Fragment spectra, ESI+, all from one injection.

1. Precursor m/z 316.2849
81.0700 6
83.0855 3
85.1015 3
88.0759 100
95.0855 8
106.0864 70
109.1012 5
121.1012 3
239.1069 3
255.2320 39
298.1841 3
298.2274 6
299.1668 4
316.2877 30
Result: Likely formula C18H37NO3 ([M+H]+, ion C18H38NO3+). Likely class: Fatty Acyls. Observed at 581 s.
Possible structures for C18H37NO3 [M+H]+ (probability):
- N,N-bis(2-hydroxyethyl)tetradecanamide, CCCCCCCCCCCCCC(=O)N(CCO)CCO, p=30%
- none of these, p=70%
Peak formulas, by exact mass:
- 316.2877 C18H38NO3+ (precursor)
- 255.2320 C16H31O2+ (C2H7NO lost)
- 109.1012 C8H13+
- 106.0864 C4H12NO2+
- 95.0855 C7H11+
- 88.0759 C4H10NO+
- 81.0700 C6H9+

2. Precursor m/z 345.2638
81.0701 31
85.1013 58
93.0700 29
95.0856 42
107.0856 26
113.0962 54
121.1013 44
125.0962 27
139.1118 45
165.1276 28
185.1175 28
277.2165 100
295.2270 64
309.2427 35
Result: A weak lead: FA 18:1;O3 methyl ester, C19H36O5, [M+H]+. Observed at 581 s.
Peak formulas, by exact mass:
- 309.2427 C19H33O3+ (2 H2O lost)
- 295.2270 C18H31O3+ (CH6O2 lost)
- 277.2165 C18H29O2+ (CH8O3 lost)
- 185.1175 C10H17O3+
- 165.1276 C11H17O+
- 139.1118 C9H15O+
- 125.0962 C8H13O+
- 121.1013 C9H13+
- 113.0962 C7H13O+
- 107.0856 C8H11+
- 95.0856 C7H11+
- 93.0700 C7H9+
- 85.1013 C6H13+
- 81.0701 C6H9+

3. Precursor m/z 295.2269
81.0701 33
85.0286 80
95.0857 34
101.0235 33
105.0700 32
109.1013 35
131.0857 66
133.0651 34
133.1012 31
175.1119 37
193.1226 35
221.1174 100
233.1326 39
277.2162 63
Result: Losses from the precursor: H2O to 277.2162. Small ions: 133.1012 C10H13+, 109.1013 C8H13+, 105.0700 C8H9+, 101.0235 C4H5O3+, 95.0857 C7H11+, 85.0286 C4H5O2+, 81.0701 C6H9+. Observed at 583 s.

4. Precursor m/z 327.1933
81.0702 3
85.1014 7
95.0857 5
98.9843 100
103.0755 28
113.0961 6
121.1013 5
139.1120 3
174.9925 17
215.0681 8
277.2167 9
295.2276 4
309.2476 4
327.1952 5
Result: Best ion formula, uncertain: C14H32O6P+. Observed at 583 s.
Peak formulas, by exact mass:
- 327.1952 C14H32O6P+ (precursor)
- 215.0681 C6H16O6P+
- 121.1013 C9H13+
- 113.0961 C7H13O+
- 103.0755 C5H11O2+
- 98.9843 H4O4P+
- 95.0857 C7H11+
- 85.1014 C6H13+

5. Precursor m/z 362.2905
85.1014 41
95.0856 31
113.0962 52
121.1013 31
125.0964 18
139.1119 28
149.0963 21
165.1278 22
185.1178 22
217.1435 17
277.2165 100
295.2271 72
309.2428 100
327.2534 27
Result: A weak lead: FA 18:1;O3 methyl ester, C19H36O5, [M+NH4]+. Observed at 584 s.
Peak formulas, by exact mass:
- 327.2534 C19H35O4+ (H2O + NH3 lost)
- 309.2428 C19H33O3+ (2 H2O + NH3 lost)
- 295.2271 C18H31O3+ (CH9NO2 lost)
- 277.2165 C18H29O2+ (CH11NO3 lost)
- 217.1435 C11H21O4+
- 185.1178 C10H17O3+
- 165.1278 C11H17O+
- 149.0963 C10H13O+
- 139.1119 C9H15O+
- 125.0964 C8H13O+
- 121.1013 C9H13+
- 113.0962 C7H13O+
- 95.0856 C7H11+
- 85.1014 C6H13+

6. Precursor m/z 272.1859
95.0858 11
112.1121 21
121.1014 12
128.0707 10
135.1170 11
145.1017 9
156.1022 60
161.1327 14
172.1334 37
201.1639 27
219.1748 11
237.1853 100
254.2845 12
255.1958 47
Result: Likely formula C14H25NO4 ([M+H]+, ion C14H26NO4+). Observed at 585 s.

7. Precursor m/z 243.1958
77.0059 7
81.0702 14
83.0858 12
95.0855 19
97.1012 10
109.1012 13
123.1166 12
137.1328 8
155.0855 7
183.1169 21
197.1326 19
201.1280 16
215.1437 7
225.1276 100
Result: Best ion formula, uncertain: C14H27O3+. This spectrum alone may not be enough to confirm it. Observed at 588 s.

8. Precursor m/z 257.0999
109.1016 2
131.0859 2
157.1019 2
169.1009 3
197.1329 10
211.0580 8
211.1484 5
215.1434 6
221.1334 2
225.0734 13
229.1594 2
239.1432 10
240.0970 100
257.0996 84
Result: Likely formula C16H16OS ([M+H]+, ion C16H17OS+). Observed at 588 s.
Possible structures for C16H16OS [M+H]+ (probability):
- 3-ethyl-8-methyl-6H-benzo[c]thiochromene 5-oxide, CCc1ccc2c(c1)S(=O)Cc1cc(C)ccc1-2, p=4%
- 2,9,9-trimethylthioxanthene 10-oxide, Cc1ccc2c(c1)C(C)(C)c1ccccc1S2=O, p=3%
- CCc1ccc2c(c1)S(=O)c1cc(CC)ccc1-2 (in silico), p=3%
- none of these, p=90%
Peak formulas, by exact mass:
- 257.0996 C16H17OS+ (precursor)
- 240.0970 C16H16S+•
- 225.0734 C15H13S+ (CH4O lost)
- 211.0580 C14H11S+ (C2H6O lost)
- 197.1329 C15H17+ (COS lost)

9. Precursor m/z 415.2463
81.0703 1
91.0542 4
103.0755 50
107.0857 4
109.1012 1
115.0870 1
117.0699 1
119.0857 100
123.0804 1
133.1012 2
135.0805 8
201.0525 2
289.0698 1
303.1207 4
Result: Small ions: 135.0805 C9H11O+, 119.0857 C9H11+, 103.0755 C5H11O2+. Ranked ion formulas (unconfirmed): C18H40O8P+ 0.23. Observed at 589 s.

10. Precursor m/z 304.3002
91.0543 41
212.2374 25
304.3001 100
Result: [M]+ of C21H38N: Benzododecinium, CCCCCCCCCCCC[N+](C)(C)Cc1ccccc1, or an isomer much like it. Observed at 589 s.
Possible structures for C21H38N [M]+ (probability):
- Benzododecinium, CCCCCCCCCCCC[N+](C)(C)Cc1ccccc1, p=97%
- none of these, p=3%
Peak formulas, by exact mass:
- 304.3001 C21H38N+ (precursor)
- 212.2374 C14H30N+ (C7H8 lost)
- 91.0543 C7H7+

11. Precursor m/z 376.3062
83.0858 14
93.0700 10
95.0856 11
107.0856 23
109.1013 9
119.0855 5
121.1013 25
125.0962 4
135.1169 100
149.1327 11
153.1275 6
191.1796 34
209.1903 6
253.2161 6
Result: Likely formula C20H38O5 ([M+NH4]+, ion C20H42NO5+). Observed at 590 s.
Peak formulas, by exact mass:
- 191.1796 C14H23+
- 153.1275 C10H17O+
- 149.1327 C11H17+
- 135.1169 C10H15+
- 125.0962 C8H13O+
- 121.1013 C9H13+
- 119.0855 C9H11+
- 109.1013 C8H13+
- 107.0856 C8H11+
- 95.0856 C7H11+
- 93.0700 C7H9+
- 83.0858 C6H11+

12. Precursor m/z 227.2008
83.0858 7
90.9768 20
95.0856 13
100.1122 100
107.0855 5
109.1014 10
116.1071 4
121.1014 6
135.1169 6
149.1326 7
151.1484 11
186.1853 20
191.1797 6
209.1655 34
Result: Likely formula C14H26O2 ([M+H]+, ion C14H27O2+). Some main peaks are unassigned, so the spectrum may be mixed. Observed at 590 s.

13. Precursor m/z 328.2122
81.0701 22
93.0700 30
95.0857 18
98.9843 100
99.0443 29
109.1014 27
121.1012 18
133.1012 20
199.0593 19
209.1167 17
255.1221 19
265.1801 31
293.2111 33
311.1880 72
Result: Likely formula C17H26O5 ([M+NH4]+, ion C17H30NO5+). Observed at 590 s.
Peak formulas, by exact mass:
- 265.1801 C16H25O3+ (CH5NO2 lost)
- 255.1221 C13H19O5+ (C4H11N lost)
- 209.1167 C12H17O3+
- 133.1012 C10H13+
- 121.1012 C9H13+
- 109.1014 C8H13+
- 99.0443 C5H7O2+
- 95.0857 C7H11+
- 93.0700 C7H9+
- 81.0701 C6H9+

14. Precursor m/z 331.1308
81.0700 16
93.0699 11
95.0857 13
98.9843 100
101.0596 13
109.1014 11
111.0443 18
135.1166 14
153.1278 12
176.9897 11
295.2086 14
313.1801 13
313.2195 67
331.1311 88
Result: Best ion formula, uncertain: C17H24KO4+. This ion alone may not settle the call. Observed at 591 s.
Peak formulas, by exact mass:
- 331.1311 C17H24KO4+ (precursor)
- 153.1278 C10H17O+
- 135.1166 C10H15+
- 111.0443 C6H7O2+
- 109.1014 C8H13+
- 101.0596 C5H9O2+
- 98.9843 C2H4KO2+
- 95.0857 C7H11+
- 93.0699 C7H9+
- 81.0700 C6H9+

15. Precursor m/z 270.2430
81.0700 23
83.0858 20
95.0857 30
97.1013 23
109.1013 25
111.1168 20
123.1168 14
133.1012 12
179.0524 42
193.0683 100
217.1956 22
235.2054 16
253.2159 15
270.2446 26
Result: Composition C16H32NO2+; not identified further. Observed at 591 s.
Peak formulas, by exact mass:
- 270.2446 C16H32NO2+ (precursor)
- 253.2159 C16H29O2+ (NH3 lost)
- 235.2054 C16H27O+ (H2O + NH3 lost)
- 217.1956 C16H25+ (2 H2O + NH3 lost)
- 133.1012 C10H13+
- 123.1168 C9H15+
- 111.1168 C8H15+
- 109.1013 C8H13+
- 97.1013 C7H13+
- 95.0857 C7H11+
- 83.0858 C6H11+
- 81.0700 C6H9+

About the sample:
Source given for the study: environmental samples
Mass spectrometer: Q Exactive
Run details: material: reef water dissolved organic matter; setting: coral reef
Project: Moorea2021 Diel PearlJam Recharge
Tags: Coral reefs, DOM
